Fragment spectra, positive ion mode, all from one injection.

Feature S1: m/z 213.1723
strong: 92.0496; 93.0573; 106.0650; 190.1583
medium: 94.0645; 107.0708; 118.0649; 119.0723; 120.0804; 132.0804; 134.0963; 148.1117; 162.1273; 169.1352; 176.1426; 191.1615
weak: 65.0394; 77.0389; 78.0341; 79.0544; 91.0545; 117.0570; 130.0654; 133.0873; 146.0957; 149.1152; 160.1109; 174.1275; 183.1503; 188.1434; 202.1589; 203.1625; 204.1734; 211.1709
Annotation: Low-mass fragments fit 94.0645 C6H8N+. No formula scored well. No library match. Elutes at 396 s.

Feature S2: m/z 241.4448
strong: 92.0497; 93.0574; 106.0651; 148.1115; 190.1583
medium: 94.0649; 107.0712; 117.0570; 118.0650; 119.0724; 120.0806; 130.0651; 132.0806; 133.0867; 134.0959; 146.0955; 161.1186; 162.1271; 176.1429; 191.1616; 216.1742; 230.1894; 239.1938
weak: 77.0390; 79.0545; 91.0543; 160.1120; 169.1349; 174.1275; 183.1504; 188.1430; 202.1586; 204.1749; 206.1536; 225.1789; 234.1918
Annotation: No formula scored well. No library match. Elutes at 396 s.

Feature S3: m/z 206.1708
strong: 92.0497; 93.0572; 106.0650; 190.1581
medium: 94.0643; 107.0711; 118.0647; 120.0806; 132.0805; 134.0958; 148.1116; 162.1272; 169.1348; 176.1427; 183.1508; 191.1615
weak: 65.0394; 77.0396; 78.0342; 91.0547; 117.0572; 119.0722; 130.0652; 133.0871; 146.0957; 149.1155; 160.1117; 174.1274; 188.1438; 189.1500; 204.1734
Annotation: No formula scored well. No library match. Elutes at 398 s.

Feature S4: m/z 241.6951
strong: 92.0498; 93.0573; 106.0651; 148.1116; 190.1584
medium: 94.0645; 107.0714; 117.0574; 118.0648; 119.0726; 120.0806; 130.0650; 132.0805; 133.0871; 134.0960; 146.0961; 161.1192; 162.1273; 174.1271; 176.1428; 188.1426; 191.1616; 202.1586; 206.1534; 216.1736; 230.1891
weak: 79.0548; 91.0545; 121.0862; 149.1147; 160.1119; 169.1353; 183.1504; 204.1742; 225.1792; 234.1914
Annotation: No formula scored well. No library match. Elutes at 398 s.

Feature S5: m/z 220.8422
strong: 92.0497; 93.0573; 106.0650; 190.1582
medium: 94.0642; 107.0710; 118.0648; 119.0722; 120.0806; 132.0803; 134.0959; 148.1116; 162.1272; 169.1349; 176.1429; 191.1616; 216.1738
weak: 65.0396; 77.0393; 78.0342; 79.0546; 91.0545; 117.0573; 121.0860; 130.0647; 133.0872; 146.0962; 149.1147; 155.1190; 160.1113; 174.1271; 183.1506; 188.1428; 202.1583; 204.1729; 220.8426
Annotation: No formula scored well. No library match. Elutes at 398 s.

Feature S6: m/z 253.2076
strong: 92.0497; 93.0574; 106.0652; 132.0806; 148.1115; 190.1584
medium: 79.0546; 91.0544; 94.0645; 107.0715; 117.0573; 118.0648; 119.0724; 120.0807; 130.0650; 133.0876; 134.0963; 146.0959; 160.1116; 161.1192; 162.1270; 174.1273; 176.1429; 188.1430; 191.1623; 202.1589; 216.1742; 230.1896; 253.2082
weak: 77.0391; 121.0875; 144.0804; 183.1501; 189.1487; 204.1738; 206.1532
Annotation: No formula scored well. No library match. Elutes at 399 s.

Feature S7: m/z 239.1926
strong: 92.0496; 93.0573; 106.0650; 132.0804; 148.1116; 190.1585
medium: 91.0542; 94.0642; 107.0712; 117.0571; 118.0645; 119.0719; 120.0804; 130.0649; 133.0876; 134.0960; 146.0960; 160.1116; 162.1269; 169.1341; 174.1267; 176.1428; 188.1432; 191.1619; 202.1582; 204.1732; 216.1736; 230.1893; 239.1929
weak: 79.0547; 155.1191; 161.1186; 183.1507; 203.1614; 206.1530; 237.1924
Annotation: No formula scored well. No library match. Elutes at 401 s.

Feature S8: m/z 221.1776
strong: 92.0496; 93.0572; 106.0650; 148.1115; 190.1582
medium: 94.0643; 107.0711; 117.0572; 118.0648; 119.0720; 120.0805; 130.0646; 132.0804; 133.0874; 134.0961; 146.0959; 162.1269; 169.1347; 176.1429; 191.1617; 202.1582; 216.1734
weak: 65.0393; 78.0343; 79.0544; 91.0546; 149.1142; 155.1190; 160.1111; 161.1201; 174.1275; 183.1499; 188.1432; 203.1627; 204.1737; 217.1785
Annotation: Low-mass fragments fit 118.0648 C8H8N+, 106.0650 C7H8N+, 92.0496 C6H6N+. No formula scored well. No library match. Elutes at 401 s.

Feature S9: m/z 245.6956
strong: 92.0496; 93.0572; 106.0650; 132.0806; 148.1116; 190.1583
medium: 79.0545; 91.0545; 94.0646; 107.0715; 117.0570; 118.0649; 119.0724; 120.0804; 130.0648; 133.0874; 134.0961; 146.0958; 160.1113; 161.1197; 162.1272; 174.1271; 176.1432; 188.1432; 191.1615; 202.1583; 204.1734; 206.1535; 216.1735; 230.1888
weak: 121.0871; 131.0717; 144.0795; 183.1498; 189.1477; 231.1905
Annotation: No formula scored well. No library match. Elutes at 402 s.

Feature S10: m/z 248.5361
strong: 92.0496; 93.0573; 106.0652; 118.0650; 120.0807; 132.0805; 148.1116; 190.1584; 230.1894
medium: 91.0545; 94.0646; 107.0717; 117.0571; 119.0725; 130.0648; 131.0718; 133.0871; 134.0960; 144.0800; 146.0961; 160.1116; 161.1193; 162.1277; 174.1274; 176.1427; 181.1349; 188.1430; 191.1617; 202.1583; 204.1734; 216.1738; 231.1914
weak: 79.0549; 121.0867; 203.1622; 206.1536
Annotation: No formula scored well. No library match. Elutes at 403 s.

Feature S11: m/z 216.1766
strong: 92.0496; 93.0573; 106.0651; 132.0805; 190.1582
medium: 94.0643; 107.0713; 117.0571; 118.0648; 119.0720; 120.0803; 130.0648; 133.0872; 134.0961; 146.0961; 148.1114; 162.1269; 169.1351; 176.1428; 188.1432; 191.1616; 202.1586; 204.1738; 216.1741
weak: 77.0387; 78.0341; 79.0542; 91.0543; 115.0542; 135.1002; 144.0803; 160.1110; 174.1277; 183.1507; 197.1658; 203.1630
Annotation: Ion C15H22N+, likely [M+H]+ of C15H21N; structure open. Elutes at 404 s.
Peaks: 118.0648 = C8H8N+ loss of C7H14; 117.0571 = C8H7N+•; 106.0651 = C7H8N+; 94.0643 = C6H8N+; 93.0573 = C6H7N+•; 92.0496 = C6H6N+; 91.0543 = C7H7+

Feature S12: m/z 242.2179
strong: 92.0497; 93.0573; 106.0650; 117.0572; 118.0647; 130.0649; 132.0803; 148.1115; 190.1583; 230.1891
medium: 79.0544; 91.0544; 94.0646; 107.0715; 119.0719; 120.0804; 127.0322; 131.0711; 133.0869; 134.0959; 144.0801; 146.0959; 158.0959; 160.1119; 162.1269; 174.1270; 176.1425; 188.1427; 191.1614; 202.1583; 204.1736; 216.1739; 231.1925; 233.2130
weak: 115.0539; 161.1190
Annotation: No formula scored well. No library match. Elutes at 406 s.

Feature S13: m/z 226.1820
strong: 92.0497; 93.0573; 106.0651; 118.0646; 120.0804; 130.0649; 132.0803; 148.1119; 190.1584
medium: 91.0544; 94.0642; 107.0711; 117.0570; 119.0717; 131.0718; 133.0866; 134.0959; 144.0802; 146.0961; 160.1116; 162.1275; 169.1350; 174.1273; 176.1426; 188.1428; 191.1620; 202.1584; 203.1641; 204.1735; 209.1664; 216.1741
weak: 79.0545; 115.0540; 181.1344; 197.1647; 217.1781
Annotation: No formula scored well. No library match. Elutes at 407 s.

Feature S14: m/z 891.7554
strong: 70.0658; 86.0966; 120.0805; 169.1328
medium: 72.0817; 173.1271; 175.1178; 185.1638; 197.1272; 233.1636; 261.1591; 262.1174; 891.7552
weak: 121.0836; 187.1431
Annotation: Low-mass fragments fit 86.0966 C5H12N+, 72.0817 C4H10N+, 70.0658 C4H8N+. Commonly read as 86.0966 (leucine or isoleucine immonium), 70.0658 (proline immonium), though other structures fit. No formula scored well. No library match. Elutes at 407 s.

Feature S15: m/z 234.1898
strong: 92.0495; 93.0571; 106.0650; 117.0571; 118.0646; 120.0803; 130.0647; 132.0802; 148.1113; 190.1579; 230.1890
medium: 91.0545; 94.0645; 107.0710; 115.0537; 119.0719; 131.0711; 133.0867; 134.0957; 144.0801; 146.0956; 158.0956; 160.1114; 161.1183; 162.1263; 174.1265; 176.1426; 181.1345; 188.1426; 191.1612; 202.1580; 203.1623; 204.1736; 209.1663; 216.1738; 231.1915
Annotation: No formula scored well. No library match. Elutes at 408 s.

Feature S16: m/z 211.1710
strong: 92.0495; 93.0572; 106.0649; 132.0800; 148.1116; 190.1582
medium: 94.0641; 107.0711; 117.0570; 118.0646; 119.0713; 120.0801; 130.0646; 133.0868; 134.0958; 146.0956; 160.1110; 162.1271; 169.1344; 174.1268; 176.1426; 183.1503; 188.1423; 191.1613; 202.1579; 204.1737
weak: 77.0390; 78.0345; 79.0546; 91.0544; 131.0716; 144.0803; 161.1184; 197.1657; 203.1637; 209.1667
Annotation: No formula scored well. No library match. Elutes at 408 s.

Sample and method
Sample origin: Lamellodysidea (sponge)
Extract: dichloromethane-methanol (1:1)
Method: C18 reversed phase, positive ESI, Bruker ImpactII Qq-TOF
Setting: Solomon Islands
Material: frozen sponge tissue
Data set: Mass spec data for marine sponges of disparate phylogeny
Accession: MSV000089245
